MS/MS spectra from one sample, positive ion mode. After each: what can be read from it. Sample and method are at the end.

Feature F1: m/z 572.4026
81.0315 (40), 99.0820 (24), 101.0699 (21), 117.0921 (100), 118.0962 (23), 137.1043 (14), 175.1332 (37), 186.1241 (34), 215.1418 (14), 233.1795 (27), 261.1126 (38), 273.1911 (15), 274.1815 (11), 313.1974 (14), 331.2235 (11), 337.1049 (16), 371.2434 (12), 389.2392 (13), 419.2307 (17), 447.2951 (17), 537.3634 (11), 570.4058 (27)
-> Mass differences fit H2O + NH3 to 537.3634. Low-mass fragments fit 101.0699 C4H9N2O+. Retention time: 432 s.

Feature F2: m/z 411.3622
95.0855 (10, C7H11+), 105.0698 (6, C8H9+), 109.1001 (16, C8H13+), 119.0849 (7, C9H11+), 123.1149 (7), 145.1008 (8, C11H13+), 149.1314 (12, C11H17+), 159.1147 (7), 161.1325 (11, C12H17+), 163.1489 (12, C12H19+), 175.1489 (12, C13H19+), 177.1642 (9, C13H21+), 187.1474 (7, C14H19+), 189.1656 (16), 191.1775 (7), 203.1800 (14, C15H23+), 217.1962 (13), 257.2264 (8, C19H29+), 261.2184 (6), 393.3499 (16, C29H45+), 394.3588 (6, C29H46+•), 411.3628 (100, precursor)
-> Ion C29H47O+, likely [M+H]+ of C29H46O; structure open. Class: Prenol lipids. (p = 0.83). Retention time: 434 s.
Candidates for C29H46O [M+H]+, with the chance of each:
  CC1(C)CCC2CCC3(C)C(=CCC4C5(C)CCC(=O)C(C)(C)C5CCC43C)C2C1 (0.29)
  CC1CCC2(C)CCC3(C)C(=CCC4C5(C)CCC(=O)C(C)C5CCC43C)C2C1C (0.03)
  something else (0.68)

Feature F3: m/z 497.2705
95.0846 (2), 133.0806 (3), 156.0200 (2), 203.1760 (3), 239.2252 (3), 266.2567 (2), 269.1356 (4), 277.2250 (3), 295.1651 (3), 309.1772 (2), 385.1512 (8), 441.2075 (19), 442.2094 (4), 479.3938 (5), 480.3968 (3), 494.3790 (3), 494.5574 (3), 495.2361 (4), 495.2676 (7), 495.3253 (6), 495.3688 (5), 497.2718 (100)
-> Best ion formula, uncertain: C28H42NaO4S+. Retention time: 436 s.

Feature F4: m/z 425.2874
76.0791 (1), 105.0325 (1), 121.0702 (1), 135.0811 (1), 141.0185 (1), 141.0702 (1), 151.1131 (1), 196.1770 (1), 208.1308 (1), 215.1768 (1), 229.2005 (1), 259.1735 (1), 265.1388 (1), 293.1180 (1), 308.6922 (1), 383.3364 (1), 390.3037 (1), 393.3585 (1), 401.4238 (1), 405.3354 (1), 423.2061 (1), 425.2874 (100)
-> Best ion formula, uncertain: C22H42NaO6+. A better scan would help confirm this. Retention time: 437 s.

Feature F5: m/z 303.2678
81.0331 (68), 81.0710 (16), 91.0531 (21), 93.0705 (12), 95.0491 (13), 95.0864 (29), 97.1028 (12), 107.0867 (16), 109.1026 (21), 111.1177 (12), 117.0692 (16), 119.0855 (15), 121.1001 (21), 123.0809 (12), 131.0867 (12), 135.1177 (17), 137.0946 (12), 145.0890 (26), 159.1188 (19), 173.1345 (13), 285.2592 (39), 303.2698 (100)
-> The ion is C21H35O+. A better scan would help confirm this. Retention time: 437 s.

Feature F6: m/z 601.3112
177.0295 (1, C4H11NaO4P+), 179.0683 (4, C8H12NaO3+), 213.0287 (1, C7H11NaO4P+), 259.0350 (4), 315.0966 (11, C12H21NaO6P+), 316.1010 (2), 369.1063 (1, C15H23NaO7P+), 443.1834 (1), 471.1748 (3, C20H33NaO9P+), 472.1783 (1), 499.2424 (4), 500.2439 (1), 501.2605 (2), 527.2373 (5, C24H41NaO9P+), 528.2440 (1, C24H42NaO9P+•), 545.2479 (5, C24H43NaO10P+), 546.2518 (1), 601.3116 (100, precursor)
-> Ion C28H51NaO10P+, likely [M+Na]+ of C28H51O10P; structure open. (p = 0.84). Retention time: 439 s.

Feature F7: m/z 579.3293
134.9847 (9, C3H4O4P+), 152.9947 (11, C3H6O5P+), 162.9800 (12), 180.9903 (44, C4H6O6P+), 188.9950 (17, C6H6O5P+), 198.9994 (8, C4H8O7P+), 207.0051 (8, C6H8O6P+), 216.9904 (20, C7H6O6P+), 219.0051 (9, C7H8O6P+), 235.0008 (58, C7H8O7P+), 237.0531 (10), 244.9848 (26, C8H6O7P+), 262.9958 (100), 263.9976 (8), 319.0557 (15), 375.1173 (11), 449.1932 (41, C20H34O9P+), 450.1955 (12), 505.2569 (33, C24H42O9P+), 506.2611 (9), 523.2658 (16, C24H44O10P+), 579.3301 (57, precursor)
-> Best ion formula, uncertain: C28H52O10P+. (p = 0.67). Retention time: 439 s.

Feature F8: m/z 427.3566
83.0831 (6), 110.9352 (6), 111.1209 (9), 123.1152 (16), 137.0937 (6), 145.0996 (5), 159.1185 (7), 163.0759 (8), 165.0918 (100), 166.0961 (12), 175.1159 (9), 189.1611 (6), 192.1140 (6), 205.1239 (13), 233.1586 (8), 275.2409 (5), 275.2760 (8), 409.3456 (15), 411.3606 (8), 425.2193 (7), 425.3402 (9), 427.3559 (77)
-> Ion C29H47O2+, likely [M+H]+ of C29H46O2; structure open. Retention time: 443 s.

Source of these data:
Sample origin: Homo sapiens
MS platform: maXis
Study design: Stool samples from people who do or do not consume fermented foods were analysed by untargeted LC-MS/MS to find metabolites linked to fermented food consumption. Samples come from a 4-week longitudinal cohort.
Material: feces
Title: Danone fermentation study
